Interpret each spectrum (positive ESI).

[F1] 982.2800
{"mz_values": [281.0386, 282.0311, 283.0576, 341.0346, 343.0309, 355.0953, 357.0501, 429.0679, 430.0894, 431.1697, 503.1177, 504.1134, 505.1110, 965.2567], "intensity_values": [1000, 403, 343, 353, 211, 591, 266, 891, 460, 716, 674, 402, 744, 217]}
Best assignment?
Tentative composition C43H52NO25+. RT = 66.8 min.
Peaks:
- 965.2567: C43H49O25+ loss of NH3
- 505.1110: C27H21O10+
- 504.1134: C23H22NO12+
- 503.1177: C24H23O12+
- 431.1697: C23H27O8+
- 430.0894: C21H18O10+•
- 357.0501: C7H17O16+
- 355.0953: C23H15O4+
- 343.0309: C13H11O11+
- 341.0346: C10H13O13+

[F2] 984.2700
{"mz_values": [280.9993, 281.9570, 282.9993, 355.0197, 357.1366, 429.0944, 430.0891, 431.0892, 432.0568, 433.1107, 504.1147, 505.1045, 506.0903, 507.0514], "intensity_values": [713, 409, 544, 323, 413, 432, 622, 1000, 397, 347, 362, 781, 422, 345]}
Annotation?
Likely siloxane background ion. A better scan would help confirm this. RT = 66.9 min

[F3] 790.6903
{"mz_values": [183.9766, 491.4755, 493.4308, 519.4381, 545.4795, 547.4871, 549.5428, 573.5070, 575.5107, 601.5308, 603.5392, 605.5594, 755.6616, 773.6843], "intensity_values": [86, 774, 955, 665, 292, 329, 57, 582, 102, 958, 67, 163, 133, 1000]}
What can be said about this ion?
Tentative composition C49H92NO6+. RT = 67.3 min

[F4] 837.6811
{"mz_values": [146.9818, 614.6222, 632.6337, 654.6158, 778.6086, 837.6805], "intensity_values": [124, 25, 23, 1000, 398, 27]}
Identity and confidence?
Probably SM 42:1;O2, C47H95N2O6P, as [M+Na]+. RT = 67.3 min.
Peaks:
- 837.6805: C47H95N2NaO6P+ precursor
- 778.6086: C44H86NNaO6P+ loss of C3H9N
- 146.9818: C2H5NaO4P+

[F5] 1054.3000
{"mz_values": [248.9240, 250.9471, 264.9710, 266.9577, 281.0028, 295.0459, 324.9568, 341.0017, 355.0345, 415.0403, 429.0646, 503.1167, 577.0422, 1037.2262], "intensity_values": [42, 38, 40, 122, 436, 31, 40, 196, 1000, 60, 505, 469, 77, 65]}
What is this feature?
Likely siloxane background ion. A better scan would help confirm this. RT = 67.7 min

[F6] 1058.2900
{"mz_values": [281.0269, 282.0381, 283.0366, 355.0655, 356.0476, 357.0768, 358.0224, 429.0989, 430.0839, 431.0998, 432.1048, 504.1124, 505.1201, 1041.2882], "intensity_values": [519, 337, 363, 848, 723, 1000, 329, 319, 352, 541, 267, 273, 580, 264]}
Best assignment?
Likely siloxane background ion. A better scan would help confirm this. RT = 67.8 min

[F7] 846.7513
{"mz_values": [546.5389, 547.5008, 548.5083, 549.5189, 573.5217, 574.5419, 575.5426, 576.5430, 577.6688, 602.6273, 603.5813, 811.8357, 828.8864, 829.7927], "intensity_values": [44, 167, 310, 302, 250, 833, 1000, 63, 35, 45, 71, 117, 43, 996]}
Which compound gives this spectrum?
Tentative composition C53H100NO6+. RT = 68.4 min.
Peaks:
- 575.5426: C38H71O3+
- 574.5419: C34H72NO5+
- 573.5217: C38H69O3+

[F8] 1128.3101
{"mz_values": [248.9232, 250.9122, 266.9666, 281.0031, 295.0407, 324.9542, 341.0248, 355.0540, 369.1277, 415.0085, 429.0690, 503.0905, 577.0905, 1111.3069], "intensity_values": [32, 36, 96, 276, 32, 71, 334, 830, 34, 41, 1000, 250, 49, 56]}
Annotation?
Likely siloxane background ion. A better scan would help confirm this. RT = 68.5 min

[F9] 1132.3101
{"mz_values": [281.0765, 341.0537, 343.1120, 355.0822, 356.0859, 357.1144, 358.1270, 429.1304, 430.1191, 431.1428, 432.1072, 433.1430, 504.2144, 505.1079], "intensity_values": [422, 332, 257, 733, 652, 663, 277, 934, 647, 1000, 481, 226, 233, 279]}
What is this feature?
Likely siloxane background ion. A better scan would help confirm this. RT = 68.5 min

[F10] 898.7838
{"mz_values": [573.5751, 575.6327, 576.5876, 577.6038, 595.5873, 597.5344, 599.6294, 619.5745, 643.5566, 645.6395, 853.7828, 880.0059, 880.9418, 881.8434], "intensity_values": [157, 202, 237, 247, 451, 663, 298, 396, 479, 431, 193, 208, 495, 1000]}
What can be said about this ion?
Tentative composition C57H104NO6+. RT = 68.6 min

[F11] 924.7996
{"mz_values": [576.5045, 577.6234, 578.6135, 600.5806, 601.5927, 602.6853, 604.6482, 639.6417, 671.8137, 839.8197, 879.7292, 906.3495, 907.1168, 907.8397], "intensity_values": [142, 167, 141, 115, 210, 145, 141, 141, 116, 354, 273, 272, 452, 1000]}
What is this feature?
Tentative composition C59H106NO6+. RT = 68.8 min

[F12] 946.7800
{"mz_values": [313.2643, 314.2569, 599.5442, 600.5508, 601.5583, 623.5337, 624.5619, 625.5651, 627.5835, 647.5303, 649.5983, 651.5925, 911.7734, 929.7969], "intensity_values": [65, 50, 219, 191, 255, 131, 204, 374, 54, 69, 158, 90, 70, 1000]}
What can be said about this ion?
Tentative composition C61H104NO6+. A better scan would help confirm this. RT = 68.8 min.
Peaks:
- 651.5925: C41H79O5+
- 627.5835: C46H75+
- 624.5619: C46H72+•
- 600.5508: C43H70N+
- 599.5442: C43H69N+•

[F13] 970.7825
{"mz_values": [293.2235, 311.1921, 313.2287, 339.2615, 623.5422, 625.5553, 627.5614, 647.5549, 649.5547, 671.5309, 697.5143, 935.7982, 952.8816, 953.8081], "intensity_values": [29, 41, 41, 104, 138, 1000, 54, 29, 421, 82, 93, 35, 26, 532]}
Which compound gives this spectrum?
Tentative composition C63H104NO6+. RT = 68.8 min.
Peaks:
- 649.5547: C44H73O3+
- 625.5553: C42H73O3+

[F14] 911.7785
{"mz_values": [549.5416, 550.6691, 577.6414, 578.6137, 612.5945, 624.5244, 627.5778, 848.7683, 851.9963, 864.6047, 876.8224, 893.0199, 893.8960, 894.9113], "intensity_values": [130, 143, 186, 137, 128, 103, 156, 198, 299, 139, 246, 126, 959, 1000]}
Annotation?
Tentative composition C57H103N2O6+. Another ion of the same compound would help confirm this. RT = 68.9 min

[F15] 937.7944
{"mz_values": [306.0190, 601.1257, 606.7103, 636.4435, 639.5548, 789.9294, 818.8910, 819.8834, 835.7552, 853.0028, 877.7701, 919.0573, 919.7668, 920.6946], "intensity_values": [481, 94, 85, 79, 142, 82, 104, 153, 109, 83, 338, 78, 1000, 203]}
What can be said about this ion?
Tentative composition C59H105N2O6+. Another ion of the same compound would help confirm this. RT = 68.9 min

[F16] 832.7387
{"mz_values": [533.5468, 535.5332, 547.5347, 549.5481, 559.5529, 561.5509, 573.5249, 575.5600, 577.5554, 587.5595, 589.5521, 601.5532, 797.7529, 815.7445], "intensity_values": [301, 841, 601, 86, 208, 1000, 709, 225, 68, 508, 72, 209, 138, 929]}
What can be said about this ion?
Tentative composition C52H98NO6+. Class: Glycerolipids. RT = 68.9 min.
Peaks:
- 601.5532: C40H73O3+
- 587.5595: C36H75O5+
- 577.5554: C38H73O3+
- 573.5249: C38H69O3+

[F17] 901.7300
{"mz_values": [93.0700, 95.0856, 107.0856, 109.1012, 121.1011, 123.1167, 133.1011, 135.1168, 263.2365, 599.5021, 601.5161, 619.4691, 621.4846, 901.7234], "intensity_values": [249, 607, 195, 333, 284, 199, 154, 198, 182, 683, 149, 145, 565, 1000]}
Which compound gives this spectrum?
Tentative composition C59H97O6+. RT = 68.9 min.
Peaks:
- 901.7234: C59H97O6+ precursor
- 619.4691: C41H63O4+
- 601.5161: C39H69O4+
- 599.5021: C39H67O4+
- 263.2365: C18H31O+
- 135.1168: C10H15+
- 133.1011: C10H13+
- 123.1167: C9H15+
- 121.1011: C9H13+
- 109.1012: C8H13+
- 107.0856: C8H11+
- 95.0856: C7H11+
- 93.0700: C7H9+

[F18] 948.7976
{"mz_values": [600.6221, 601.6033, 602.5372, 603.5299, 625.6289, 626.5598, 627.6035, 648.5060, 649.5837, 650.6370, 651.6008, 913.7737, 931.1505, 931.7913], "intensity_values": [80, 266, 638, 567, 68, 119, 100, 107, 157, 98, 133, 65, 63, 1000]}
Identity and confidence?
Tentative composition C61H106NO6+. RT = 68.9 min

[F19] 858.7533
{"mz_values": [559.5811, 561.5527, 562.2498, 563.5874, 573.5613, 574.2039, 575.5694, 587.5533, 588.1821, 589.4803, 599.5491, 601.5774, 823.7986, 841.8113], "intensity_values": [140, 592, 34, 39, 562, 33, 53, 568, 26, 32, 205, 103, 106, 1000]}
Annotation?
Tentative composition C54H100NO6+. RT = 68.9 min

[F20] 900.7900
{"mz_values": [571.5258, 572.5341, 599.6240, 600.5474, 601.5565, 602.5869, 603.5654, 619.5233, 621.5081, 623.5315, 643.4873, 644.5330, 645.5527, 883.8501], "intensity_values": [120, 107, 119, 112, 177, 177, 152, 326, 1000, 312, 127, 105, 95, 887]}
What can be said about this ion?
Tentative composition C57H104NO6+. What was isolated is the M+2 isotope of that ion. RT = 69.0 min

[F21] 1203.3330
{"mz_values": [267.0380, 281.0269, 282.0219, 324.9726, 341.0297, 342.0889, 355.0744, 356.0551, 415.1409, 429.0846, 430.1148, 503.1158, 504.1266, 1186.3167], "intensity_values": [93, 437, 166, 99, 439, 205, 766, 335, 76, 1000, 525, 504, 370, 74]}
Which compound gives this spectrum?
Likely siloxane background ion. A better scan would help confirm this. RT = 69.1 min

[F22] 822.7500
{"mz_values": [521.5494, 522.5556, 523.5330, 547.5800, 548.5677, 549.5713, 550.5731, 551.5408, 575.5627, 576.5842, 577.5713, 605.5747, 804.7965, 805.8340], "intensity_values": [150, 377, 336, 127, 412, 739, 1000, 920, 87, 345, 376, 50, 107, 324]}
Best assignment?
Ion formula C51H100NO6+; adduct and structure open. A better scan would help confirm this. RT = 69.1 min

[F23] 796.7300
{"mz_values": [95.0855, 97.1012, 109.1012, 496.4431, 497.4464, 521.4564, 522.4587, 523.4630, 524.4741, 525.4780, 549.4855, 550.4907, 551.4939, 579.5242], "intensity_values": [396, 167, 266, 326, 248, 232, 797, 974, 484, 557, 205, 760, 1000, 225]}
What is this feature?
Low-mass fragments fit 109.1012 C8H13+, 97.1012 C7H13+, 95.0855 C7H11+. No confident formula. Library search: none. RT = 69.1 min

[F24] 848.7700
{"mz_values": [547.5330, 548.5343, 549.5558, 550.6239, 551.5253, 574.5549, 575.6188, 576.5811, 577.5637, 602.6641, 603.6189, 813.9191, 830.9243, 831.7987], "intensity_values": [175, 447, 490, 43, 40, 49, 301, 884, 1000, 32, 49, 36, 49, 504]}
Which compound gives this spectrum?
Ion formula C53H102NO6+; adduct and structure open. A better scan would help confirm this. RT = 69.2 min

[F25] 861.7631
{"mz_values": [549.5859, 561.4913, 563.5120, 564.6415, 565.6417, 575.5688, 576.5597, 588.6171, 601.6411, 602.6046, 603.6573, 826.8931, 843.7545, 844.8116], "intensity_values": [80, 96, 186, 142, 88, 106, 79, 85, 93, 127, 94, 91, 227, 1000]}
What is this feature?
Tentative composition C53H101N2O6+. Another ion of the same compound would help confirm this. RT = 69.2 min

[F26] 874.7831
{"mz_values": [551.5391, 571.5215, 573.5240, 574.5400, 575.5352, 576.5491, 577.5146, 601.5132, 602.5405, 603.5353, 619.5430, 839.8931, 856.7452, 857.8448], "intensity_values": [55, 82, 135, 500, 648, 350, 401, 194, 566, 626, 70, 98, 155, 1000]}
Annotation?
Tentative composition C55H104NO6+. RT = 69.3 min

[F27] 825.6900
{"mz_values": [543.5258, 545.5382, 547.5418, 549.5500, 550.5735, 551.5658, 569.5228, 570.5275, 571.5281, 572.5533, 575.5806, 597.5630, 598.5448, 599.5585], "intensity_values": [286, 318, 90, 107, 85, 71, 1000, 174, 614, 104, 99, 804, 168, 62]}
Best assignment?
Tentative composition C51H94NaO6+. A better scan would help confirm this. RT = 69.3 min

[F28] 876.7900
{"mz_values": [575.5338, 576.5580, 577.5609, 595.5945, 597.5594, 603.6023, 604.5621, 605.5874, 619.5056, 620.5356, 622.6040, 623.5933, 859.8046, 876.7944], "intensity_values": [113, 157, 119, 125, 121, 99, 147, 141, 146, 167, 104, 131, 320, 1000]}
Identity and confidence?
Tentative composition C55H104NO6+. What was isolated is the M+2 isotope of that ion. RT = 69.3 min

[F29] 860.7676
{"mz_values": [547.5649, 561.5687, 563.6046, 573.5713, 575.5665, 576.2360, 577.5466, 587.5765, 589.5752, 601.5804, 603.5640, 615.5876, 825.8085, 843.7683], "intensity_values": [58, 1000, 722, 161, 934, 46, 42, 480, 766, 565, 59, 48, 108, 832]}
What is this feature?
Tentative composition C54H102NO6+. RT = 69.7 min

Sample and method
Organism or sample type: Mus musculus
Acquired on: LTQ Orbitrap Velos
Method: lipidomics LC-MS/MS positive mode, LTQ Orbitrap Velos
Material: lung
Time: 1 days
Title: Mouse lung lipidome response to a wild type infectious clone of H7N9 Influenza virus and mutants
